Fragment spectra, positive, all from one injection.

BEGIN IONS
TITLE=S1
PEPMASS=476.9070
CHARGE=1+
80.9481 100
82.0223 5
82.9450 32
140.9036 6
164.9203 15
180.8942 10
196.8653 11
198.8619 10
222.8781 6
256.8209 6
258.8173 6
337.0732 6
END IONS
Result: Likely inorganic or metal-containing ion. Observed at 0.6 min.

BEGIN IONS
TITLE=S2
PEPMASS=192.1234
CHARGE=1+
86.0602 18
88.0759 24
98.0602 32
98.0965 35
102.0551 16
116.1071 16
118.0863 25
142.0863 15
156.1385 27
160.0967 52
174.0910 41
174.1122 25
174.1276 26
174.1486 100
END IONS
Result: C8H18NO4+; most likely C8H17NO4 as [M+H]+. No structure assigned. Observed at 0.7 min.
Assigned peaks: 86.0602 C4H8NO+ (loss of C4H10O3); 88.0759 C4H10NO+ (loss of C4H8O3); 98.0602 C5H8NO+ (loss of C3H10O3); 98.0965 C6H12N+ (loss of C2H6O4); 102.0551 C4H8NO2+ (loss of C4H10O2); 116.1071 C6H14NO+ (loss of C2H4O3); 118.0863 C5H12NO2+ (loss of C3H6O2); 142.0863 C7H12NO2+ (loss of CH6O2); 160.0967 C7H14NO3+ (loss of CH4O); 174.1122 C8H16NO3+ (loss of H2O)

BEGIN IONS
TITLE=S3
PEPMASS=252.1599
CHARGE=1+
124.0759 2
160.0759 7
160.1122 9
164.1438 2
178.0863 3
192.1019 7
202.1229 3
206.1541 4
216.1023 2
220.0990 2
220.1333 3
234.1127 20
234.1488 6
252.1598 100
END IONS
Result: C14H22NO3+; most likely C14H21NO3 as [M+H]+. No structure assigned. Observed at 0.7 min.
Assigned peaks: 124.0759 C7H10NO+ (loss of C7H12O2); 160.1122 C11H14N+ (loss of C3H8O3); 164.1438 C11H18N+ (loss of C3H4O3); 178.0863 C10H12NO2+ (loss of C4H10O); 192.1019 C11H14NO2+ (loss of C3H8O); 202.1229 C13H16NO+ (loss of CH6O2); 206.1541 C13H20NO+ (loss of CH2O2); 220.1333 C13H18NO2+ (loss of CH4O); 234.1488 C14H20NO2+ (loss of H2O); 252.1598 C14H22NO3+ precursor

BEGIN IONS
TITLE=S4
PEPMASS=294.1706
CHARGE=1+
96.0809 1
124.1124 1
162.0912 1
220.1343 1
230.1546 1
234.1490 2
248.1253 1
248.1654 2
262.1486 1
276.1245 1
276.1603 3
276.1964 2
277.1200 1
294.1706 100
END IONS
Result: Ion formula probably C16H24NO4+. A better scan would help confirm this. Observed at 0.7 min.
Assigned peaks: 96.0809 C6H10N+ (loss of C10H14O4); 124.1124 C8H14N+ (loss of C8H10O4); 162.0912 C10H12NO+ (loss of C6H12O3); 220.1343 C13H18NO2+ (loss of C3H6O2); 230.1546 C15H20NO+ (loss of CH2O2 + H2O); 234.1490 C14H20NO2+ (loss of C2H4O2); 248.1654 C15H22NO2+ (loss of CH2O2); 276.1603 C16H22NO3+ (loss of H2O); 294.1706 C16H24NO4+ precursor

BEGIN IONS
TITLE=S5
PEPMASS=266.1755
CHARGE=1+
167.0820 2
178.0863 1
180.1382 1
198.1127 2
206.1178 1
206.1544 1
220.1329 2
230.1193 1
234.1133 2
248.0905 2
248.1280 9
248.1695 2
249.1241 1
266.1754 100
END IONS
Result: Ion formula probably C15H24NO3+. A better scan would help confirm this. Observed at 0.7 min.

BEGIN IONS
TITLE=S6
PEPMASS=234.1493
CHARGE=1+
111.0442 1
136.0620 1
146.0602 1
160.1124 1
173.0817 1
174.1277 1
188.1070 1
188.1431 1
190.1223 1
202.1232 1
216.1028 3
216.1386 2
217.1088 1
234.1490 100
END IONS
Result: Ion formula C14H20NO2+; adduct and structure open. Observed at 0.7 min.
Assigned peaks: 111.0442 C6H7O2+ (loss of C8H13N); 146.0602 C9H8NO+ (loss of C5H12O); 160.1124 C11H14N+ (loss of C3H6O2); 174.1277 C12H16N+ (loss of C2H4O2); 188.1070 C12H14NO+ (loss of C2H6O); 188.1431 C13H18N+ (loss of CH2O2); 190.1223 C12H16NO+ (loss of C2H4O); 202.1232 C13H16NO+ (loss of CH4O); 216.1386 C14H18NO+ (loss of H2O); 234.1490 C14H20NO2+ precursor

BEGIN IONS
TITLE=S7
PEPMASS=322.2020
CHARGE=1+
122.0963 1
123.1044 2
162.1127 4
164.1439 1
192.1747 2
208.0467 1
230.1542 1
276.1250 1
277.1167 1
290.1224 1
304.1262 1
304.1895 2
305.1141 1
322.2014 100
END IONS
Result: C18H28NO4+; most likely C18H27NO4 as [M+H]+. No structure assigned. A better scan would help confirm this. Observed at 0.8 min.
Assigned peaks: 122.0963 C8H12N+; 162.1127 C7H16NO3+ (loss of C11H12O); 164.1439 C11H18N+ (loss of C7H10O4); 192.1747 C13H22N+ (loss of C5H6O4); 230.1542 C15H20NO+ (loss of C3H8O3); 322.2014 C18H28NO4+ precursor

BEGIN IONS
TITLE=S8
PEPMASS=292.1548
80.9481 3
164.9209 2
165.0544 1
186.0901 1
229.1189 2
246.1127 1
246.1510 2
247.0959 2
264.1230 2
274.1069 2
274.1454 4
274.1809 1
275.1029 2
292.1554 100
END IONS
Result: Ion formula C16H22NO4+; adduct and structure open. Observed at 0.8 min.
Assigned peaks: 165.0544 C9H9O3+ (loss of C7H13NO); 246.1127 C14H16NO3+ (loss of C2H6O); 247.0959 C14H15O4+ (loss of C2H7N); 264.1230 C14H18NO4+ (loss of C2H4); 292.1554 C16H22NO4+ precursor

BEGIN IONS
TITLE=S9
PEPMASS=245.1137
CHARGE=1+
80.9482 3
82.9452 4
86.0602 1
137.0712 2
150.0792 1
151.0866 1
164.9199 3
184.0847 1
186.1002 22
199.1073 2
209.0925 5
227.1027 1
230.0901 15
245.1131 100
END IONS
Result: Likely Palythine, COC1=C(NCC(=O)O)CC(O)(CO)CC1=N (C10H16N2O5, [M+H]+). Observed at 0.8 min.
Assigned peaks: 86.0602 C4H8NO+ (loss of C6H9NO4); 137.0712 C7H9N2O+ (loss of C3H8O4); 151.0866 C8H11N2O+ (loss of C2H6O4); 199.1073 C9H15N2O3+ (loss of CH2O2); 209.0925 C10H13N2O3+ (loss of 2 H2O); 227.1027 C10H15N2O4+ (loss of H2O); 230.0901 C9H14N2O5+•; 245.1131 C10H17N2O5+ precursor
Chance of each structure for C10H16N2O5 [M+H]+: Palythine, COC1=C(NCC(=O)O)CC(O)(CO)CC1=N, p=0.77; none of these, p=0.23

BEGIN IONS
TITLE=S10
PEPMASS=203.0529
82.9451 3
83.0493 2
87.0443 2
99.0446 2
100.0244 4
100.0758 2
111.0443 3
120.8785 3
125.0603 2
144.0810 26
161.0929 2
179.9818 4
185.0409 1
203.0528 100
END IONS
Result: Ion formula probably C6H12NaO6+. A better scan would help confirm this. Observed at 0.8 min.

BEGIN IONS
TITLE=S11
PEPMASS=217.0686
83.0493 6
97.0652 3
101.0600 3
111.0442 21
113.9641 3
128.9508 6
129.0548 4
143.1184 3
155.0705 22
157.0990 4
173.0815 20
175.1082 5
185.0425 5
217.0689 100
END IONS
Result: Precursor loses CH4O to 185.0425. Small ions: 101.0600 C5H9O2+. Observed at 0.8 min.

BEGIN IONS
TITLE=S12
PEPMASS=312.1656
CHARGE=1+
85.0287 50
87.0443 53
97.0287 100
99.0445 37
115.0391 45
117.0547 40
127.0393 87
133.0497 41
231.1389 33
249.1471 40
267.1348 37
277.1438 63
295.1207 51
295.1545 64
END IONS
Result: Ion formula probably C12H26NO8+. This ion alone may not settle the call. Observed at 0.9 min.
Assigned peaks: 85.0287 C4H5O2+; 87.0443 C4H7O2+; 97.0287 C5H5O2+; 99.0445 C5H7O2+; 115.0391 C5H7O3+ (loss of C7H19NO5); 117.0547 C5H9O3+ (loss of C7H17NO5); 127.0393 C6H7O3+ (loss of C6H19NO5); 133.0497 C5H9O4+ (loss of C7H17NO4)

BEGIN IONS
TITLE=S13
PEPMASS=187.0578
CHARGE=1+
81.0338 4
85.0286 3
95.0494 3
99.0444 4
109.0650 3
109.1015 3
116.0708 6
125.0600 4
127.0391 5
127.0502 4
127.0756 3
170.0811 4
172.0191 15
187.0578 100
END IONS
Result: C6H12NaO5+; most likely C6H12O5 as [M+Na]+. No structure assigned. Observed at 0.9 min.

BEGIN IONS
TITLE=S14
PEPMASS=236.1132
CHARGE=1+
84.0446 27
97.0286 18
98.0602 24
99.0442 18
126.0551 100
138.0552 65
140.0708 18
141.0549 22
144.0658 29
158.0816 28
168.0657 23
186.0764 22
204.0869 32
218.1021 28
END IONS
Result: Likely Methyl 2-acetamido-2-deoxy-glucopyranoside, COC1OC(CO)C(O)C(O)C1NC(C)=O or a close isomer (C9H17NO6, [M+H]+). Observed at 0.9 min.
Assigned peaks: 84.0446 C4H6NO+ (loss of C5H12O5); 97.0286 C5H5O2+ (loss of C4H13NO4); 98.0602 C5H8NO+ (loss of C4H10O5); 99.0442 C5H7O2+ (loss of C4H11NO4); 126.0551 C6H8NO2+ (loss of C3H10O4); 138.0552 C7H8NO2+ (loss of C2H10O4); 140.0708 C7H10NO2+ (loss of C2H8O4); 141.0549 C7H9O3+ (loss of C2H9NO3); 144.0658 C6H10NO3+ (loss of C3H8O3); 158.0816 C7H12NO3+ (loss of C2H6O3); 168.0657 C8H10NO3+ (loss of CH8O3); 186.0764 C8H12NO4+ (loss of CH6O2); 204.0869 C8H14NO5+ (loss of CH4O); 218.1021 C9H16NO5+ (loss of H2O)

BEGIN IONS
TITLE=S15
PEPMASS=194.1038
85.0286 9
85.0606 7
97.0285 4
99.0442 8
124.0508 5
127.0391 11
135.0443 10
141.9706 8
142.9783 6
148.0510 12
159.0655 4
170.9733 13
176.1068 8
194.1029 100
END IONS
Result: Small ions: 124.0508 C5H6N3O+. Observed at 1.0 min.

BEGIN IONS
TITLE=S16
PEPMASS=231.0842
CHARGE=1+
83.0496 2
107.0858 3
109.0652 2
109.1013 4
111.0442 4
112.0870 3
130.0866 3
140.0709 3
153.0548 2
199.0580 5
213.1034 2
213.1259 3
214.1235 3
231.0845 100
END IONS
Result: Precursor loses CH4O to 199.0580. Small ions: 140.0709 C7H10NO2+, 112.0870 C5H10N3+, 107.0858 C8H11+. Observed at 1.0 min.

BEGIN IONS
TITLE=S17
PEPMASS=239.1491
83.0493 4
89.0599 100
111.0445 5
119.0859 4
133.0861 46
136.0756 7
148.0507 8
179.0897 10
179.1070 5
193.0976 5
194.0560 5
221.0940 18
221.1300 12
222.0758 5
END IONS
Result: Candidate ion formulas, none certain: C10H23O6+ (45% of fragment height). Small ions: 136.0756 C8H10NO+, 133.0861 C6H13O3+, 89.0599 C4H9O2+. Often a marker: 133.0861 (polyethylene glycol unit), 89.0599 (polyethylene glycol unit); isomers are possible. Observed at 1.0 min.

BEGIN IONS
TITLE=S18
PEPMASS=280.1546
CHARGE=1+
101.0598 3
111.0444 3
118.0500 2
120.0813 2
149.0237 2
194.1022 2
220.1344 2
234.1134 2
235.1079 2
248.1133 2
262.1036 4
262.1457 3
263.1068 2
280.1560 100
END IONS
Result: Ion formula probably C15H22NO4+. Observed at 1.1 min.
Assigned peaks: 101.0598 C5H9O2+ (loss of C10H13NO2); 111.0444 C6H7O2+ (loss of C9H15NO2); 118.0500 C4H8NO3+ (loss of C11H14O); 120.0813 C8H10N+ (loss of C7H12O4); 149.0237 C8H5O3+ (loss of C7H17NO); 220.1344 C13H18NO2+ (loss of C2H4O2); 234.1134 C13H16NO3+ (loss of C2H6O); 280.1560 C15H22NO4+ precursor

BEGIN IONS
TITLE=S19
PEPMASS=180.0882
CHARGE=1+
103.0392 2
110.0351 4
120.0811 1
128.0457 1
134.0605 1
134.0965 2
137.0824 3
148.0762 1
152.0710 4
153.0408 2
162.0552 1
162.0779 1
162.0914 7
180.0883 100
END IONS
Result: C7H10N5O+; most likely C7H9N5O as [M+H]+. No structure assigned. Observed at 1.1 min.

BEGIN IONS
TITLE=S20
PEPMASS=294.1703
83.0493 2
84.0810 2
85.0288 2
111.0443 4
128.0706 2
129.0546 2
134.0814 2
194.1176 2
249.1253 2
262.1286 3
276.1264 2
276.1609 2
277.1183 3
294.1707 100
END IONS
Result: Ion formula probably C16H24NO4+. Observed at 1.1 min.
Assigned peaks: 83.0493 C5H7O+; 84.0810 C5H10N+; 85.0288 C4H5O2+; 111.0443 C6H7O2+ (loss of C10H17NO2); 128.0706 C6H10NO2+ (loss of C10H14O2); 129.0546 C6H9O3+ (loss of C10H15NO); 134.0814 C5H12NO3+ (loss of C11H12O); 194.1176 C11H16NO2+ (loss of C5H8O2); 294.1707 C16H24NO4+ precursor

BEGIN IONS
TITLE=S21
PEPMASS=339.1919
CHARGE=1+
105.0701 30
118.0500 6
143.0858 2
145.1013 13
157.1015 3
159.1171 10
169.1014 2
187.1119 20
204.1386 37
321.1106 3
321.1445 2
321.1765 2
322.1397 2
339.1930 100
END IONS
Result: Candidate ion formulas, none certain: C17H27N2O5+ (81% of fragment height). Small ions: 169.1014 C13H13+, 159.1171 C12H15+, 157.1015 C12H13+, 145.1013 C11H13+, 143.0858 C11H11+, 118.0500 C4H8NO3+, 105.0701 C8H9+. Observed at 1.2 min.

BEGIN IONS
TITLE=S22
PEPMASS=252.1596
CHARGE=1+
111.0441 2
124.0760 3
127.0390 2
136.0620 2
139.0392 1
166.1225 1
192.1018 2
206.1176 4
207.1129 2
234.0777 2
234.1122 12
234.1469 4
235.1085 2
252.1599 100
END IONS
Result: Ion formula probably C14H22NO3+. Observed at 1.2 min.

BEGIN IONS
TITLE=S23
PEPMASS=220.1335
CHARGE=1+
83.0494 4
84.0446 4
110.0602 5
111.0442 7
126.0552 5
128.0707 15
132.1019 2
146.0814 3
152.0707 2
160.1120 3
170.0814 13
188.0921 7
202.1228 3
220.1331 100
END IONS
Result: C13H18NO2+; most likely C13H17NO2 as [M+H]+. No structure assigned. Observed at 1.3 min.
Assigned peaks: 83.0494 C5H7O+ (loss of C8H11NO); 84.0446 C4H6NO+ (loss of C9H12O); 110.0602 C6H8NO+ (loss of C7H10O); 111.0442 C6H7O2+ (loss of C7H11N); 126.0552 C6H8NO2+ (loss of C7H10); 128.0707 C6H10NO2+ (loss of C7H8); 132.1019 C6H14NO2+ (loss of C7H4); 152.0707 C8H10NO2+ (loss of C5H8); 160.1120 C11H14N+ (loss of C2H4O2); 202.1228 C13H16NO+ (loss of H2O); 220.1331 C13H18NO2+ precursor

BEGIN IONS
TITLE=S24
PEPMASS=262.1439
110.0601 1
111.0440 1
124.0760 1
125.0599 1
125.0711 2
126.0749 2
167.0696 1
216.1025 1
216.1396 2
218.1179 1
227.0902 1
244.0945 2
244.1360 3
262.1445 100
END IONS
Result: C15H20NO3+; most likely C15H19NO3 as [M+H]+. No structure assigned. Observed at 1.3 min.
Assigned peaks: 110.0601 C6H8NO+ (loss of C9H12O2); 111.0440 C6H7O2+ (loss of C9H13NO); 124.0760 C7H10NO+ (loss of C8H10O2); 125.0599 C7H9O2+ (loss of C8H11NO); 167.0696 C9H11O3+ (loss of C6H9N); 216.1025 C13H14NO2+ (loss of C2H6O); 218.1179 C13H16NO2+ (loss of C2H4O); 262.1445 C15H20NO3+ precursor

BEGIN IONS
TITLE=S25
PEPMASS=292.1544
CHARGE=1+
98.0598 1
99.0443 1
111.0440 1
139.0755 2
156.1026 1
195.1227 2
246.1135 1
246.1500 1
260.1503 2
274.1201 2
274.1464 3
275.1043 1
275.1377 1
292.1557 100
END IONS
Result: C16H22NO4+; most likely C16H21NO4 as [M+H]+. No structure assigned. Observed at 1.3 min.
Assigned peaks: 98.0598 C5H8NO+ (loss of C11H14O3); 99.0443 C5H7O2+ (loss of C11H15NO2); 111.0440 C6H7O2+ (loss of C10H15NO2); 139.0755 C8H11O2+ (loss of C8H11NO2); 156.1026 C8H14NO2+ (loss of C8H8O2); 246.1135 C14H16NO3+ (loss of C2H6O); 246.1500 C15H20NO2+ (loss of CH2O2); 274.1201 C16H18O4+•; 292.1557 C16H22NO4+ precursor

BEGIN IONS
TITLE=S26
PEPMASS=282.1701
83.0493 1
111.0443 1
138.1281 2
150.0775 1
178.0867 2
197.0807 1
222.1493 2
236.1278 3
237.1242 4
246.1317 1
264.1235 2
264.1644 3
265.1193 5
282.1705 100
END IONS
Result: C15H24NO4+; most likely C15H23NO4 as [M+H]+. No structure assigned. Observed at 1.4 min.
Assigned peaks: 83.0493 C5H7O+ (loss of C10H17NO3); 111.0443 C6H7O2+ (loss of C9H17NO2); 138.1281 C9H16N+ (loss of C6H8O4); 178.0867 C10H12NO2+ (loss of C5H12O2); 197.0807 C10H13O4+ (loss of C5H11N); 222.1493 C13H20NO2+ (loss of C2H4O2); 236.1278 C13H18NO3+ (loss of C2H6O); 282.1705 C15H24NO4+ precursor

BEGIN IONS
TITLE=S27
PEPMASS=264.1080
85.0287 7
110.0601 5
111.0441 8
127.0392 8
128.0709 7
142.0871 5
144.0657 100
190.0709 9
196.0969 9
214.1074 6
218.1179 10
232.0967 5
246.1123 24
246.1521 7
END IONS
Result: C10H18NO7+; most likely C10H17NO7 as [M+H]+. No structure assigned. Observed at 1.4 min.
Assigned peaks: 85.0287 C4H5O2+ (loss of C6H13NO5); 110.0601 C6H8NO+ (loss of C4H10O6); 111.0441 C6H7O2+ (loss of C4H11NO5); 127.0392 C6H7O3+ (loss of C4H11NO4); 128.0709 C6H10NO2+ (loss of C4H8O5); 142.0871 C7H12NO2+ (loss of C3H6O5); 144.0657 C6H10NO3+ (loss of C4H8O4); 190.0709 C7H12NO5+ (loss of C3H6O2)

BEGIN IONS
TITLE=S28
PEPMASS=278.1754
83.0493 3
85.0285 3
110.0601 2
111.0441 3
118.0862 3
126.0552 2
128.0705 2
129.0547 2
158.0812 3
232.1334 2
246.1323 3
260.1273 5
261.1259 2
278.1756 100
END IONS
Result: Ion formula probably C16H24NO3+. Observed at 1.4 min.
Assigned peaks: 83.0493 C5H7O+ (loss of C11H17NO2); 85.0285 C4H5O2+ (loss of C12H19NO); 110.0601 C6H8NO+ (loss of C10H16O2); 111.0441 C6H7O2+ (loss of C10H17NO); 118.0862 C5H12NO2+ (loss of C11H12O); 126.0552 C6H8NO2+ (loss of C10H16O); 128.0705 C6H10NO2+ (loss of C10H14O); 129.0547 C6H9O3+ (loss of C10H15N); 158.0812 C7H12NO3+ (loss of C9H12); 232.1334 C14H18NO2+ (loss of C2H6O); 278.1756 C16H24NO3+ precursor

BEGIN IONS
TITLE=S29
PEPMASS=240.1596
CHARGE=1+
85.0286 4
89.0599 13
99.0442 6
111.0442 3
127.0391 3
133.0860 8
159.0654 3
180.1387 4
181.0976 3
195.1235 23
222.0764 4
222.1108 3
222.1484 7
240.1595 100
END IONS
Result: Ion formula probably C13H22NO3+. A better scan would help confirm this. Observed at 1.4 min.
Assigned peaks: 85.0286 C4H5O2+ (loss of C9H17NO); 99.0442 C5H7O2+ (loss of C8H15NO); 111.0442 C6H7O2+ (loss of C7H15NO); 127.0391 C6H7O3+ (loss of C7H15N); 180.1387 C11H18NO+ (loss of C2H4O2); 222.1484 C13H20NO2+ (loss of H2O); 240.1595 C13H22NO3+ precursor

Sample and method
Source given for the study: Ocean Environmental Samples
Acquired on: Q Exactive
This injection: method: Q Exactive
Dataset: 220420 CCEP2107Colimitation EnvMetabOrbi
